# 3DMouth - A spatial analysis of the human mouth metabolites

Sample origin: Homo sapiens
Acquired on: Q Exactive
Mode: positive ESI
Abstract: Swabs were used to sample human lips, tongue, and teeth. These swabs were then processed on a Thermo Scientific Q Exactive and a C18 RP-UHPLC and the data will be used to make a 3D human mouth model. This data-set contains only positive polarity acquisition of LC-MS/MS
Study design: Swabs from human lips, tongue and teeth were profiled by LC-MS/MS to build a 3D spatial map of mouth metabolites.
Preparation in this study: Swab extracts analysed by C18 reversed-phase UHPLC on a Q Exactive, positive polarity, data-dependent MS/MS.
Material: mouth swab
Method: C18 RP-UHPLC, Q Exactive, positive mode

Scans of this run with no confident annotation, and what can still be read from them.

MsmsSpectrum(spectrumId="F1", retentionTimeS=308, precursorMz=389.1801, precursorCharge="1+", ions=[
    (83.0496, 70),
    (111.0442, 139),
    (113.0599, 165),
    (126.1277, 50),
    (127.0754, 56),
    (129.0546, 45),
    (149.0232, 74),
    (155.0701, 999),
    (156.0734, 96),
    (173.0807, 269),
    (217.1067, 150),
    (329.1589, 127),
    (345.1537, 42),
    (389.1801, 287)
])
Tentatively 1,4,7,14,17-pentaoxacyclotricosane-8,13,18,23-tetrone, O=C1CCCCC(=O)OCCOC(=O)CCCCC(=O)OCCOCCO1 (C18H28O9, [M+H]+). Confidence 0.65.
Peaks:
- 83.0496 = C5H7O+
- 111.0442 = C6H7O2+
- 113.0599 = C6H9O2+
- 127.0754 = C7H11O2+
- 129.0546 = C6H9O3+
- 149.0232 = C8H5O3+
- 173.0807 = C8H13O4+
- 217.1067 = C10H17O5+
- 329.1589 = C16H25O7+ (C2H4O2 lost)
- 345.1537 = C16H25O8+ (C2H4O lost)
- 389.1801 = precursor
Candidates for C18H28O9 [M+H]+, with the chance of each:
- 1,4,7,14,17-pentaoxacyclotricosane-8,13,18,23-tetrone, O=C1CCCCC(=O)OCCOC(=O)CCCCC(=O)OCCOCCO1, p=65%
- not listed, p=35%

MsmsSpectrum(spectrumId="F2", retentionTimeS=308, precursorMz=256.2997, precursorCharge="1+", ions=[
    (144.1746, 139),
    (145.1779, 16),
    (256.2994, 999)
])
Ion formula C17H38N+; adduct and structure open. Confidence 1.00.
Peaks:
- 144.1746 = C9H22N+
- 256.2994 = precursor

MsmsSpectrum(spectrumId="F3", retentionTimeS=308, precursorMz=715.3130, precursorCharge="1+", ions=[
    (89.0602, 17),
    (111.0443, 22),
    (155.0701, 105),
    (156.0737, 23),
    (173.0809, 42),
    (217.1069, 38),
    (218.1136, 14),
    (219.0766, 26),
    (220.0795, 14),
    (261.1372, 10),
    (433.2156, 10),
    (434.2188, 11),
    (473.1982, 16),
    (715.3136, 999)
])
Ion C32H52NaO16+, likely [M+Na]+ of C32H52O16; structure open. This ion alone may not settle the call. Confidence 0.87.
Peaks:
- 89.0602 = C4H9O2+
- 111.0443 = C6H7O2+
- 433.2156 = C22H34NaO7+
- 715.3136 = precursor

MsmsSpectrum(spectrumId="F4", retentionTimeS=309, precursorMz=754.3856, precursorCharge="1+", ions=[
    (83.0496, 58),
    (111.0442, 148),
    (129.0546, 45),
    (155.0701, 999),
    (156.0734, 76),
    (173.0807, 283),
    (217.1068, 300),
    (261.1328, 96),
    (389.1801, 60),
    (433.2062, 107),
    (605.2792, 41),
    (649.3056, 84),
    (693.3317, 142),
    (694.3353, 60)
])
Ion C34H60NO17+, likely [M+NH4]+ of C34H56O17; structure open. Confidence 0.84.
Peaks:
- 83.0496 = C5H7O+
- 111.0442 = C6H7O2+
- 129.0546 = C6H9O3+
- 173.0807 = C8H13O4+
- 217.1068 = C10H17O5+
- 261.1328 = C12H21O6+
- 433.2062 = C20H33O10+
- 605.2792 = C28H45O14+
- 649.3056 = C30H49O15+
- 693.3317 = C32H53O16+ (C2H7NO lost)

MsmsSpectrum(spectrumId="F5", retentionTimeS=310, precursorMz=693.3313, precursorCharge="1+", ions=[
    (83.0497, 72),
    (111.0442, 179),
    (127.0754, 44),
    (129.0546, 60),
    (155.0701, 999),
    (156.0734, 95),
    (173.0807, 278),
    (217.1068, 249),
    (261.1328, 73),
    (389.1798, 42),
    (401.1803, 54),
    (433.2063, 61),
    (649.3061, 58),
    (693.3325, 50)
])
Ion C32H53O16+, likely [M+H]+ of C32H52O16; structure open. Confidence 0.77.
Peaks:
- 83.0497 = C5H7O+
- 111.0442 = C6H7O2+
- 127.0754 = C7H11O2+
- 129.0546 = C6H9O3+
- 173.0807 = C8H13O4+
- 217.1068 = C10H17O5+
- 261.1328 = C12H21O6+
- 389.1798 = C18H29O9+
- 401.1803 = C19H29O9+
- 433.2063 = C20H33O10+
- 649.3061 = C30H49O15+ (C2H4O lost)
- 693.3325 = precursor

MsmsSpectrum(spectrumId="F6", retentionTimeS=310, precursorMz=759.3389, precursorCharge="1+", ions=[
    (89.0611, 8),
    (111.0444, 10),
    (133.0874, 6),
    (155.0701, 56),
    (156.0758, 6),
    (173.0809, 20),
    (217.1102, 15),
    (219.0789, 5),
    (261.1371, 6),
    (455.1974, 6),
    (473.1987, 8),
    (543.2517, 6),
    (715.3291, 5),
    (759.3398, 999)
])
Ion C34H56NaO17+, likely [M+Na]+ of C34H56O17; structure open. This ion alone may not settle the call. Confidence 0.74.
Peaks:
- 89.0611 = C4H9O2+
- 111.0444 = C6H7O2+
- 173.0809 = C8H13O4+
- 455.1974 = C22H31O10+
- 759.3398 = precursor

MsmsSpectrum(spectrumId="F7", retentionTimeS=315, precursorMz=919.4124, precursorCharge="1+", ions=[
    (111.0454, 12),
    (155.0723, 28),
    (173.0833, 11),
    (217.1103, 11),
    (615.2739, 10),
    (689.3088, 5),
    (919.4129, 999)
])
Ion C41H68NaO21+, likely [M+Na]+ of C41H68O21; structure open. This ion alone may not settle the call. Confidence 0.84.
Peaks:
- 111.0454 = C6H7O2+
- 615.2739 = C22H47O19+
- 919.4129 = precursor

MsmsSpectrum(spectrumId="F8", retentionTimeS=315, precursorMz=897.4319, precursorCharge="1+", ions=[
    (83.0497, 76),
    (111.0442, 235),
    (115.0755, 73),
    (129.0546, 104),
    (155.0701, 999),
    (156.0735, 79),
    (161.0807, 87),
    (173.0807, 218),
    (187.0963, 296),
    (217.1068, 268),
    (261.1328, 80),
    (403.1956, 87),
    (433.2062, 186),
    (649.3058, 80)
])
Best ion formula, uncertain: C41H69O21+. This ion alone may not settle the call. Confidence 0.83.
Peaks:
- 83.0497 = C5H7O+
- 111.0442 = C6H7O2+
- 115.0755 = C6H11O2+
- 129.0546 = C6H9O3+
- 161.0807 = C7H13O4+
- 173.0807 = C8H13O4+
- 187.0963 = C9H15O4+
- 217.1068 = C10H17O5+
- 261.1328 = C12H21O6+
- 649.3058 = C30H49O15+
